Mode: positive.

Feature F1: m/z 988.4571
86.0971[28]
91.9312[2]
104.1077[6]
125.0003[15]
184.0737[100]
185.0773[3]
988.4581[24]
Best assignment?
Fragments with one fitting formula: 104.1077 C5H14NO+, 86.0971 C5H12N+. No formula scored well. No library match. tR 413 s.

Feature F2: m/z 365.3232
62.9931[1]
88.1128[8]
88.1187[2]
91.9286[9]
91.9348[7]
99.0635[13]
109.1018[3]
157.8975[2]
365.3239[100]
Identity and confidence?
Fragments with one fitting formula: 109.1018 C8H13+, 88.1128 C5H14N+. No formula scored well. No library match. tR 414 s.

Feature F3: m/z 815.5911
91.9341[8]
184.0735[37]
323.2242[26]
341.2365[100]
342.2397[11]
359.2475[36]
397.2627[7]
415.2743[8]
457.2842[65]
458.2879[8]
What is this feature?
Ion formula probably C44H84N2O9P+. Another ion of the same compound would help confirm this. Estimated probability 0.68. tR 414 s.
Fragment ions: m/z 184.0735 C5H15NO4P+

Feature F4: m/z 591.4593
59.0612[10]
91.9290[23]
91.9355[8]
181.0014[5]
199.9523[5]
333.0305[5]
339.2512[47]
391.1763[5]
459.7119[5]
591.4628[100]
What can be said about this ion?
Fragments with one fitting formula: 59.0612 C2H7N2+. No formula scored well. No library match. tR 417 s.

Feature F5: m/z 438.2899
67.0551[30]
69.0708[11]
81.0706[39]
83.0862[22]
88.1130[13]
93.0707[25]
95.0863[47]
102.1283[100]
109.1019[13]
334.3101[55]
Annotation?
Fragments with one fitting formula: 109.1019 C8H13+, 102.1283 C6H16N+, 95.0863 C7H11+, 93.0707 C7H9+, 88.1130 C5H14N+, 83.0862 C6H11+, 81.0706 C6H9+, 69.0708 C5H9+, 67.0551 C5H7+. No formula scored well. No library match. tR 420 s.

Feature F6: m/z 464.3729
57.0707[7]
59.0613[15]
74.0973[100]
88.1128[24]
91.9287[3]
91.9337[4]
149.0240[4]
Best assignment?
Ion formula probably C28H50NO4+. This scan alone may not settle the call. Estimated probability 0.83. tR 422 s.
Fragment ions: m/z 57.0707 C4H9+; m/z 74.0973 C4H12N+; m/z 88.1128 C5H14N+

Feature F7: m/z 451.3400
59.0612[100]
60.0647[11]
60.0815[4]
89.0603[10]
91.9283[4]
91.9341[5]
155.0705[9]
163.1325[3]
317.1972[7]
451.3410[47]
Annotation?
Fragments with one fitting formula: 89.0603 C4H9O2+, 59.0612 C2H7N2+. No formula scored well. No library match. tR 426 s.

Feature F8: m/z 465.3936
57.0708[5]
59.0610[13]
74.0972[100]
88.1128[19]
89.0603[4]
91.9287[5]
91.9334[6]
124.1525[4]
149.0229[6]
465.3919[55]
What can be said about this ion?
Fragments with one fitting formula: 88.1128 C5H14N+, 74.0972 C4H12N+, 59.0610 C2H7N2+, 57.0708 C4H9+. No formula scored well. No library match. tR 428 s.

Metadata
Species: Homo sapiens
Mass spectrometer: Q-Exactive
Preparation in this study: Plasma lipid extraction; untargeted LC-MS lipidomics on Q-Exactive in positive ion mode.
Method: positive mode LC-MS, Q-Exactive
Clinical group: early-stage lung cancer
Material: plasma
Dataset: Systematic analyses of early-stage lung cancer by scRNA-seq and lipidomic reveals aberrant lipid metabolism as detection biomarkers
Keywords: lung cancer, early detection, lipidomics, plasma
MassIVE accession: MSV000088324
